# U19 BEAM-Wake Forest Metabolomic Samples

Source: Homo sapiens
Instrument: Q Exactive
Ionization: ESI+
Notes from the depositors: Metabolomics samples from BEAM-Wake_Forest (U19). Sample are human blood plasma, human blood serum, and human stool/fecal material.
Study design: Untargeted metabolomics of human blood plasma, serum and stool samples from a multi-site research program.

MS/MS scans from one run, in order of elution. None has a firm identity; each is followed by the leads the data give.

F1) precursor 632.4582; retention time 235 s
59.0497 = 100 "C3H7O+"
73.0651 = 14 "C4H9O+"
85.0648 = 4 "C5H9O+"
87.0442 = 6 "C4H7O2+"
89.0598 = 47 "C4H9O2+"
91.8896 = 15
101.0599 = 13 "C5H9O2+"
103.0389 = 10 "C4H7O3+"
103.0754 = 48 "C5H11O2+"
117.0549 = 12 "C5H9O3+"
117.0912 = 6 "C6H13O2+"
131.0707 = 17 "C6H11O3+"
133.0864 = 8 "C6H13O3+"
147.1020 = 24 "C7H15O3+"
161.1173 = 11 "C8H17O3+"
182.0558 = 5
203.0510 = 5
349.2879 = 5
367.3008 = 7
385.3107 = 17
525.3919 = 5
552.0391 = 6
556.7871 = 6
583.8740 = 5
Identity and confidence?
Ion C30H66NO12+, likely [M+NH4]+ of C30H62O12; structure open. (p = 0.84).
Ranked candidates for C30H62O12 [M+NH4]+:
- CCCCCCCOCCOCCOCCOCCOCCOCCOCCOCCOCCOCCOCCOC (0.33)
- none of these (0.67)

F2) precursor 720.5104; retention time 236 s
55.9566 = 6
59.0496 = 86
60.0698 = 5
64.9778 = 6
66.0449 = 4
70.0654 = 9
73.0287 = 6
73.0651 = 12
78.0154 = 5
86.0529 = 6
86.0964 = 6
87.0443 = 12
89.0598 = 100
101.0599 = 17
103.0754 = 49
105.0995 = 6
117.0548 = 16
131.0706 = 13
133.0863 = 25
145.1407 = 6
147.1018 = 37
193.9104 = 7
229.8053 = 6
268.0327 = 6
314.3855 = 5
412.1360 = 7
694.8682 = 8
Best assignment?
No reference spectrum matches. No confident formula. Fragments with one fitting formula: 147.1018 C7H15O3+, 133.0863 C6H13O3+, 131.0706 C6H11O3+, 117.0548 C5H9O3+, 103.0754 C5H11O2+, 101.0599 C5H9O2+, 89.0598 C4H9O2+, 87.0443 C4H7O2+, 86.0964 C5H12N+, 73.0651 C4H9O+, 73.0287 C3H5O2+, 70.0654 C4H8N+, 59.0496 C3H7O+. Often a marker: 133.0863 (polyethylene glycol unit), 89.0598 (polyethylene glycol unit); isomers are possible.

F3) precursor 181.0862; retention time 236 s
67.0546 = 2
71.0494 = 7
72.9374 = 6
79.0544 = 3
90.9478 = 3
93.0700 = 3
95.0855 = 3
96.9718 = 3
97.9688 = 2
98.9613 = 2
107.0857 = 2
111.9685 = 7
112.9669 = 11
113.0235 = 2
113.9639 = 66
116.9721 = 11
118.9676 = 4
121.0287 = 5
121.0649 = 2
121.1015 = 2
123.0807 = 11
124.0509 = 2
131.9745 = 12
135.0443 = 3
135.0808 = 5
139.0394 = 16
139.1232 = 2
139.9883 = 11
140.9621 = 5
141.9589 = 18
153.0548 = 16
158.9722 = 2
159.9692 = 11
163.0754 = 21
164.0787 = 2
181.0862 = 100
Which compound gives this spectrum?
Ion C10H13O3+, likely [M+H]+ of C10H12O3; structure open.

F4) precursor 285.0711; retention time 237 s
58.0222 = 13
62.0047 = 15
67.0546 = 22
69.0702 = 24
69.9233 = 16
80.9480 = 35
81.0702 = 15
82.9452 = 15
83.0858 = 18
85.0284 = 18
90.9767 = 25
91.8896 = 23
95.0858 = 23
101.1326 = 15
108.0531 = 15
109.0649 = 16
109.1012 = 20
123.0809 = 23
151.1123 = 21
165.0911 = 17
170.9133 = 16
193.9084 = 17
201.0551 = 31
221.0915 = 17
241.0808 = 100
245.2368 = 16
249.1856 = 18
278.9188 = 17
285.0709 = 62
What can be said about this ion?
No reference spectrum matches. No confident formula. Precursor loses CO2 to 241.0808. Fragments with one fitting formula: 85.0284 C4H5O2+, 83.0858 C6H11+, 81.0702 C6H9+, 69.0702 C5H9+, 67.0546 C5H7+.

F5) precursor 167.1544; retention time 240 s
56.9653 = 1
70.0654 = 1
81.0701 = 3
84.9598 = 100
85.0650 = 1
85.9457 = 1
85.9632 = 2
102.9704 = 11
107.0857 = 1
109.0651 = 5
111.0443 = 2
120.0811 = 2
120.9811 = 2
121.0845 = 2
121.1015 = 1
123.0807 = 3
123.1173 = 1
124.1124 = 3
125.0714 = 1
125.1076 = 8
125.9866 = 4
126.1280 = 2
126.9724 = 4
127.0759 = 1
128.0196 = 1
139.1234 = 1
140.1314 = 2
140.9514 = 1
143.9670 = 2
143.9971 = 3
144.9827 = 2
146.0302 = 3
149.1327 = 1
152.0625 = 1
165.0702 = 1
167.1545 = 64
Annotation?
Tentative composition C10H19N2+. The call may need more than this one scan. Some main peaks are unassigned, so the spectrum may be mixed.

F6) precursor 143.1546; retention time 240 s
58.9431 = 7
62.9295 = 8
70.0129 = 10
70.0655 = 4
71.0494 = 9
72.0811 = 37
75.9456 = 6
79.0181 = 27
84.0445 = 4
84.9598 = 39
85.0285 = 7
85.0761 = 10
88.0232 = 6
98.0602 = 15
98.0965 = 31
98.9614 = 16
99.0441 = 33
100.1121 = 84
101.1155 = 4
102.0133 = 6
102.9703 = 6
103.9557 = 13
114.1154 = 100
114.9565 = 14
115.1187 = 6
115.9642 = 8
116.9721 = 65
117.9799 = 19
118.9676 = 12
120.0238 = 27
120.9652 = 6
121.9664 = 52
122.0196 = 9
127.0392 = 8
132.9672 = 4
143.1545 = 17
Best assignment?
Ion C8H19N2+, likely [M+H]+ of C8H18N2; structure open. Some main peaks are unassigned, so the spectrum may be mixed.

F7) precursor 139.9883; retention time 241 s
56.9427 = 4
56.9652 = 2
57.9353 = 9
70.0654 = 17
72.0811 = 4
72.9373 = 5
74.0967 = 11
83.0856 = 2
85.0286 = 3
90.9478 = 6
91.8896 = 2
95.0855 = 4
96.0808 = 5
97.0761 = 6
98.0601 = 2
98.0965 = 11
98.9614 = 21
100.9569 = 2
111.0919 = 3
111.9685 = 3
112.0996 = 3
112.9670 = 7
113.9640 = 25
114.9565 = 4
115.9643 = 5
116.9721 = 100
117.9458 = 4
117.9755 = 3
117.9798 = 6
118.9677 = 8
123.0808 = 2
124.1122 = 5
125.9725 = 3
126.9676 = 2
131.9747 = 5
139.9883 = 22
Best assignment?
Likely inorganic or metal-containing ion. (p = 0.80)

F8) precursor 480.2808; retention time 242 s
57.0704 = 20 "C4H9+"
59.0496 = 6 "C3H7O+"
69.0702 = 15 "C5H9+"
83.0857 = 20 "C6H11+"
85.0285 = 13 "C4H5O2+"
89.0599 = 8 "C4H9O2+"
97.1015 = 10 "C7H13+"
99.1170 = 6 "C7H15+"
143.1070 = 63 "C8H15O2+"
153.0910 = 7 "C9H13O2+"
157.1219 = 6 "C9H17O2+"
167.1430 = 10 "C11H19O+"
171.1013 = 5 "C9H15O3+"
185.1541 = 62 "C11H21O2+"
186.1573 = 9
189.1126 = 7 "C9H17O4+"
205.1227 = 5 "C13H17O2+"
229.1433 = 8 "C12H21O4+"
241.2164 = 100 "C15H29O2+"
242.2198 = 18
269.2115 = 13 "C16H29O3+"
313.8239 = 5
367.4185 = 4
369.1925 = 5 "C19H29O7+"
387.2014 = 15 "C19H31O8+"
394.8392 = 5
427.2338 = 6 "C22H35O8+"
444.0600 = 4
445.2450 = 6 "C22H37O9+"
Which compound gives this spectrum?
Ion C22H42NO10+, likely [M+NH4]+ of C22H38O10; structure open. (p = 0.79)

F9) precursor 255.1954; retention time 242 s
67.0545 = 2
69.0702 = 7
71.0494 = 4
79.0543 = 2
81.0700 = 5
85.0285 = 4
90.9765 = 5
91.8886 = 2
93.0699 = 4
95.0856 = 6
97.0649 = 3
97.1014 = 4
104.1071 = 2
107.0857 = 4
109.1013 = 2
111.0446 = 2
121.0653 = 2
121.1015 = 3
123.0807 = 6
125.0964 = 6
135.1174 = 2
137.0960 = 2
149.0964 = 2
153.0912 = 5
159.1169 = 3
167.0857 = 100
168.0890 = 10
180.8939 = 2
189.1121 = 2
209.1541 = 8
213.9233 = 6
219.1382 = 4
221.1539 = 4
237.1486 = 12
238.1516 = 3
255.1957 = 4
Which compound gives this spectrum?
Tentative composition C15H27O3+. This ion alone may not settle the call. Some main peaks are unassigned, so the spectrum may be mixed.

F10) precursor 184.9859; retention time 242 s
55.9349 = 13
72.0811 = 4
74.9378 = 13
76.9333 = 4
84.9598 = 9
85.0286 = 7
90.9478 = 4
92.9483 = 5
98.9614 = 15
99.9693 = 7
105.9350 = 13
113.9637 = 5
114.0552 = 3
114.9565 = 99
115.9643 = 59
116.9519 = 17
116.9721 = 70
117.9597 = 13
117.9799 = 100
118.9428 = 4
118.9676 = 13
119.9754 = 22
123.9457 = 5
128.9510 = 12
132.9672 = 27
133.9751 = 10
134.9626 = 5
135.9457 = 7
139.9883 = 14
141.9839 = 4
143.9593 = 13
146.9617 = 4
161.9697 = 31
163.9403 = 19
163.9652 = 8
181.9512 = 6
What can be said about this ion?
Likely inorganic or metal-containing ion. (p = 0.80)

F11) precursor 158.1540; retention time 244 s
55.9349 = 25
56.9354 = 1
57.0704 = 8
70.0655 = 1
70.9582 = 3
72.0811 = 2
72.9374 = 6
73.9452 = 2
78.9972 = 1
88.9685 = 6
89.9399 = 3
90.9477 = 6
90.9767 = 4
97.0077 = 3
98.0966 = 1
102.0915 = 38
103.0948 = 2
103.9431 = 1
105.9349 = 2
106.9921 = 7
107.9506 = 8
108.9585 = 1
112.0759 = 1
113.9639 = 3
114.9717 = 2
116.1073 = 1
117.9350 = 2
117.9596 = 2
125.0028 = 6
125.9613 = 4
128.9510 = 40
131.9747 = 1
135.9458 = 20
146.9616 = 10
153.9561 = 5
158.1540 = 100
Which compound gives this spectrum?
Ion C9H20NO+, likely [M+H]+ of C9H19NO; structure open.

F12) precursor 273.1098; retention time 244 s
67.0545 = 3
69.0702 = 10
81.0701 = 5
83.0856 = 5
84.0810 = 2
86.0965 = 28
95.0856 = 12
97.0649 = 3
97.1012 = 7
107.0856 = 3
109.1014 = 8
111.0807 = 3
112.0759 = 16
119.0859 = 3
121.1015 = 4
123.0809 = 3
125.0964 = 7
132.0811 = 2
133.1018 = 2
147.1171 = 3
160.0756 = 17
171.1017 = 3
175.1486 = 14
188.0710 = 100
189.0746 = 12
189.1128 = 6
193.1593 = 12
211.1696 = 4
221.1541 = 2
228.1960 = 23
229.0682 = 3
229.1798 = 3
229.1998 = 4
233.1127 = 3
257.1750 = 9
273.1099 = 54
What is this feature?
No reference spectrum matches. No confident formula. Fragments with one fitting formula: 125.0964 C8H13O+, 112.0759 C6H10NO+, 109.1014 C8H13+, 97.1012 C7H13+, 95.0856 C7H11+, 86.0965 C5H12N+, 81.0701 C6H9+, 69.0702 C5H9+. Often a marker: 86.0965 (leucine or isoleucine immonium); isomers are possible.

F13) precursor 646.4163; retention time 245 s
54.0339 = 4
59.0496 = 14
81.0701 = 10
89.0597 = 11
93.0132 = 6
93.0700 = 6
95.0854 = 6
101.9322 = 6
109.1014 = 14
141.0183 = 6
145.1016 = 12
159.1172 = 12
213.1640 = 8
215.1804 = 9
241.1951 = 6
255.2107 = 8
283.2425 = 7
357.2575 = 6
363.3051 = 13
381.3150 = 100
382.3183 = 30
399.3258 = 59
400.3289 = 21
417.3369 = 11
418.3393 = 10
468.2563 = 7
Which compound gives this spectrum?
Ion C33H60NO11+, likely [M+NH4]+ of C33H56O11; structure open.

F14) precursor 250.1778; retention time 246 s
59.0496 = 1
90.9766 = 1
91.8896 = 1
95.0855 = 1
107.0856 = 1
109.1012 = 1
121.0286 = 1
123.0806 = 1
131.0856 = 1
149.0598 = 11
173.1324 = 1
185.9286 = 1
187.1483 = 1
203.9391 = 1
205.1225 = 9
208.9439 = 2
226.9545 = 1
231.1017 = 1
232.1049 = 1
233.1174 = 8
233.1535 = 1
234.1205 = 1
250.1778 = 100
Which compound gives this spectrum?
The ion is C13H25NNaO2+. This ion alone may not settle the call.

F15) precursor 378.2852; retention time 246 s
55.0547 = 4 "C4H7+"
69.0702 = 18 "C5H9+"
86.0871 = 4
90.9766 = 8
91.8876 = 5
91.8900 = 8
97.0649 = 7 "C6H9O+"
97.1013 = 11 "C7H13+"
101.0598 = 17 "C5H9O2+"
111.0443 = 11 "C6H7O2+"
115.0756 = 10 "C6H11O2+"
125.0964 = 15 "C8H13O+"
129.0547 = 24 "C6H9O3+"
129.0915 = 4 "C7H13O2+"
143.0705 = 8 "C7H11O3+"
143.1069 = 5 "C8H15O2+"
147.1168 = 4 "C11H15+"
147.9548 = 4
159.9763 = 5
165.9313 = 4
171.1018 = 11 "C9H15O3+"
173.8329 = 4
178.7806 = 4
184.8891 = 7
187.0970 = 11 "C9H15O4+"
189.1126 = 16 "C9H17O4+"
215.1279 = 75
216.1310 = 16
229.1436 = 36
251.2065 = 4
257.1747 = 13
315.2169 = 100 "C17H31O5+"
316.2208 = 19
321.3158 = 4
343.2117 = 25
344.2151 = 7
Identity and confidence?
Ion C19H40NO6+, likely [M+NH4]+ of C19H36O6; structure open. (p = 0.72).
Ranked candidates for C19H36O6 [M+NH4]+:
- bis(5-hydroxypentyl) nonanedioate, O=C(CCCCCCCC(=O)OCCCCCO)OCCCCCO (0.10)
- none of these (0.90)

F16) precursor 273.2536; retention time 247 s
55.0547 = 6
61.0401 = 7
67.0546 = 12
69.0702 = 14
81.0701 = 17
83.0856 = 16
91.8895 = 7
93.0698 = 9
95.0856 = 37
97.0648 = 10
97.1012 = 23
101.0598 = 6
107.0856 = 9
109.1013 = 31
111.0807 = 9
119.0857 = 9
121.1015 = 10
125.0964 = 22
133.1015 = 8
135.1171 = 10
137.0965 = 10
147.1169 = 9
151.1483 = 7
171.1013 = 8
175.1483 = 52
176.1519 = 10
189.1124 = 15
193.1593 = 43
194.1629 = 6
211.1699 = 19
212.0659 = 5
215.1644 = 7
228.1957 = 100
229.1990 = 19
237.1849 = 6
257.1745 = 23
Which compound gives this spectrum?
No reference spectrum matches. Formula candidates: C15H33N2O2+, score 0.14. Precursor loses C2H7N to 228.1957. Fragments with one fitting formula: 151.1483 C11H19+, 109.1013 C8H13+, 101.0598 C5H9O2+, 97.1012 C7H13+, 95.0856 C7H11+, 83.0856 C6H11+, 81.0701 C6H9+, 69.0702 C5H9+, 67.0546 C5H7+, 55.0547 C4H7+.
